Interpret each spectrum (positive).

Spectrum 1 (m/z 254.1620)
**Strong (over 30%)** 254.1604 [C11H20N5O2+ (precursor)] 195.1128 [C10H15N2O2+]
**Medium (5 to 30%)** 194.1261 167.1161 [C7H13N5+•] 112.8950
**Weak (up to 5%)** 125.0722 70.0653 [C4H8N+] 114.8903 156.0757 [C6H10N3O2+] 210.9763 193.1046
Annotation: Tentative composition C11H20N5O2+. The call may need more than this one scan. Retention time: 0.4 min.
Ranked candidates for C11H19N5O2 [M+H]+: Verpacamide A, NC(N)=NCCCC1NC(=O)C2CCCN2C1=O, p=0.30 | not listed, p=0.70

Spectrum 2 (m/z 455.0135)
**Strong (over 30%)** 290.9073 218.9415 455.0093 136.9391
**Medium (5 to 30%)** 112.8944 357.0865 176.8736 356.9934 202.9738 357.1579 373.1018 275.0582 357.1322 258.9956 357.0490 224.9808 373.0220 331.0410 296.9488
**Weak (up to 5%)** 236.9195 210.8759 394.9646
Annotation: Tentative composition C18H16ClN2O6S2+. Retention time: 0.4 min.

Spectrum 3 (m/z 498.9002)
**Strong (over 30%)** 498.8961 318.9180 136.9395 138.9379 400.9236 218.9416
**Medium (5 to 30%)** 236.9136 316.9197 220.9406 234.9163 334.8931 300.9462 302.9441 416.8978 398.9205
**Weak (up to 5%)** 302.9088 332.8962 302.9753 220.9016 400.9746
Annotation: Likely inorganic or metal-containing ion. Retention time: 0.4 min.

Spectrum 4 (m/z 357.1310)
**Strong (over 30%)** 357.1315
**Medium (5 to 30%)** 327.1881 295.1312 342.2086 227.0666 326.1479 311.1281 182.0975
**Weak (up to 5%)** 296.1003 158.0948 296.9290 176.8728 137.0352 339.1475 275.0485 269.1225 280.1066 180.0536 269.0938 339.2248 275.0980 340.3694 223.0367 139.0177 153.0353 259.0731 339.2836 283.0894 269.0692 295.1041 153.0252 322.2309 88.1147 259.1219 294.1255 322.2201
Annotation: Tentative composition C18H22NaO6+. Retention time: 0.5 min.

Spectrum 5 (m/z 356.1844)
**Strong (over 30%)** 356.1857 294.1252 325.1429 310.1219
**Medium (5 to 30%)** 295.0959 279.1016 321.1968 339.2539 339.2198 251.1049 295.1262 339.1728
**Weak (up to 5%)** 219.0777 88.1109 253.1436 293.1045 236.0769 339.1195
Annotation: Losses from the precursor: CH5N to 325.1429. Small ions: 88.1109 C5H14N+. Retention time: 0.6 min.

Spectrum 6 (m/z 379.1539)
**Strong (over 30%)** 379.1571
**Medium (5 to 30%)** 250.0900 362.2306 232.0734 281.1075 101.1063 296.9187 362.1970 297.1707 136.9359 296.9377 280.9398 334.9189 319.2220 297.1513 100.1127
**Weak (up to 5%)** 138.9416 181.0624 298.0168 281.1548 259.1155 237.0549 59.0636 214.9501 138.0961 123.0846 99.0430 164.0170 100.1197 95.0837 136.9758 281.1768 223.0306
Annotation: Small ions: 101.1063 C5H13N2+, 100.1127 C6H14N+. Retention time: 0.6 min.

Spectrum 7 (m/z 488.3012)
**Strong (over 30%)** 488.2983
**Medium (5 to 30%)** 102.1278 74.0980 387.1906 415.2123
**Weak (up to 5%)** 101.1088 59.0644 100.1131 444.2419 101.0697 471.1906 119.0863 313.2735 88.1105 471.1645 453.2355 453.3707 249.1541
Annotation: Small ions: 119.0863 C9H11+, 102.1278 C6H16N+, 101.0697 C4H9N2O+. Retention time: 0.6 min.

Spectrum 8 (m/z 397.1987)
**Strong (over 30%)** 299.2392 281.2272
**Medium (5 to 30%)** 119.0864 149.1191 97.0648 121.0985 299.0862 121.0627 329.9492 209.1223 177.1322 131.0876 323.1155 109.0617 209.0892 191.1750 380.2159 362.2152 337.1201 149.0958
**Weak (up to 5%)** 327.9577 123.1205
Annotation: Tentative composition C22H30NaO5+. Retention time: 0.6 min.

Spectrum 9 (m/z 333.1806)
**Strong (over 30%)** 149.0591 [C9H9O2+] 150.0627 333.1812 [C18H25N2O4+ (precursor)] 316.1263
**Medium (5 to 30%)** 105.0337 [C7H5O+] 106.0372
Annotation: Tentative composition C18H25N2O4+. The call may need more than this one scan. Retention time: 0.7 min.

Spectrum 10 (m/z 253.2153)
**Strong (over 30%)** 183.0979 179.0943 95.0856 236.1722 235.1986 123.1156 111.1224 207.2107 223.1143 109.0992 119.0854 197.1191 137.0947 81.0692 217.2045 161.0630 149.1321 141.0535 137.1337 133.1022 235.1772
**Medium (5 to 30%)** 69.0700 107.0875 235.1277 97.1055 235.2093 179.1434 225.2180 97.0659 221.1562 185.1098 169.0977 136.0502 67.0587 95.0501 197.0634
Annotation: Losses from the precursor: CH2O2 to 207.2107. Small ions: 149.1321 C11H17+, 95.0856 C7H11+, 81.0692 C6H9+, 69.0700 C5H9+. Retention time: 0.8 min.

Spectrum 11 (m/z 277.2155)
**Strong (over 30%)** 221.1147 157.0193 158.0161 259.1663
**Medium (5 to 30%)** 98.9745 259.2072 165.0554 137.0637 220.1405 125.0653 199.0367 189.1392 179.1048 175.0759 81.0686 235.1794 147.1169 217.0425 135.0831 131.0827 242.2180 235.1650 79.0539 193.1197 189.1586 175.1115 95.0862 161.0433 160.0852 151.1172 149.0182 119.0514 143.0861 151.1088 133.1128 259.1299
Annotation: Small ions: 147.1169 C11H15+, 95.0862 C7H11+, 79.0539 C6H7+. Retention time: 0.8 min.

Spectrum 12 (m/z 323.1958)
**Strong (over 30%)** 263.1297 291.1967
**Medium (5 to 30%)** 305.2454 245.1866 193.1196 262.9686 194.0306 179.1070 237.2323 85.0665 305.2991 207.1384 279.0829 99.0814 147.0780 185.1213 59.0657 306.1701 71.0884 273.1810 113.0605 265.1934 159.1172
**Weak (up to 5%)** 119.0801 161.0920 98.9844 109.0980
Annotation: Small ions: 159.1172 C12H15+, 113.0605 C6H9O2+. Retention time: 0.8 min.

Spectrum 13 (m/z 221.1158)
**Strong (over 30%)** 221.1160 [C13H17O3+ (precursor)] 179.1054 [C11H15O2+] 165.0541 [C9H9O3+]
**Medium (5 to 30%)** 137.0594 [C8H9O2+] 161.0923 203.1068 [C13H15O2+] 193.1198 133.0977
**Weak (up to 5%)** 151.0769 149.0580 123.0393 91.0546 [C7H7+] 119.0502 57.0744 193.1259 175.1093 119.0854 [C9H11+] 105.0706 [C8H9+] 143.0586 138.9382 160.0849 164.0847 161.1041 109.0666 143.0169 204.0900 161.0282 151.1044 115.0563 203.0794
Annotation: Tentative composition C13H17O3+. This scan alone may not settle the call. Retention time: 0.9 min.

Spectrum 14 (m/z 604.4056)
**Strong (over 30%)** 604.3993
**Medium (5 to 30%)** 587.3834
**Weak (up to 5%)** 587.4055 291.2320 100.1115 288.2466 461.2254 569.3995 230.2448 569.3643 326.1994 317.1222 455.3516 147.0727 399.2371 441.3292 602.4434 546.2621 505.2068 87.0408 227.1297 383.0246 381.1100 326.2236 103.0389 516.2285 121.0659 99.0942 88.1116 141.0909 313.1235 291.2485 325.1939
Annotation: Small ions: 103.0389 C4H7O3+, 100.1115 C6H14N+, 88.1116 C5H14N+. Retention time: 0.9 min.

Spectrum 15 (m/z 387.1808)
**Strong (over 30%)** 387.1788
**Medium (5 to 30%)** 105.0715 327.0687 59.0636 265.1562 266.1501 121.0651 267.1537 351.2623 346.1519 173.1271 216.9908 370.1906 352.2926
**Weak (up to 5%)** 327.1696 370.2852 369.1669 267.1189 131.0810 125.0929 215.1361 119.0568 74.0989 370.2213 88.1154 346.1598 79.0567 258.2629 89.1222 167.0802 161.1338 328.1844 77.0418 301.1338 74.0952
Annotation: Small ions: 131.0810 C5H11N2O2+, 121.0651 C8H9O+, 74.0952 C4H12N+. Retention time: 1.0 min.

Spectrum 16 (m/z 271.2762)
**Strong (over 30%)** 271.2758 [C16H35N2O+ (precursor)] 240.2320 [C15H30NO+] 226.2130
**Medium (5 to 30%)** 254.2479 [C16H32NO+] 253.2334 253.2159 253.1859 109.1044 151.1103
**Weak (up to 5%)** 99.0816 102.0893 57.0721 95.0820 83.0875
Annotation: Tentative composition C16H35N2O+. The call may need more than this one scan. Retention time: 1.0 min.
Ranked candidates for C16H34N2O [M+H]+: N-(3-aminopropyl)-N-methyldodecanamide, CCCCCCCCCCCC(=O)N(C)CCCN, p=0.08 | N-[3-(methylamino)propyl]dodecanamide, CCCCCCCCCCCC(=O)NCCCNC, p=0.05 | not listed, p=0.87

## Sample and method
Organism: Aedes albopictus
Time: 11 days post-oviposition
Method: QTOF positive mode
Material: eggs
Treatment: short day photoperiod (8h light:16h dark), diapause
Title: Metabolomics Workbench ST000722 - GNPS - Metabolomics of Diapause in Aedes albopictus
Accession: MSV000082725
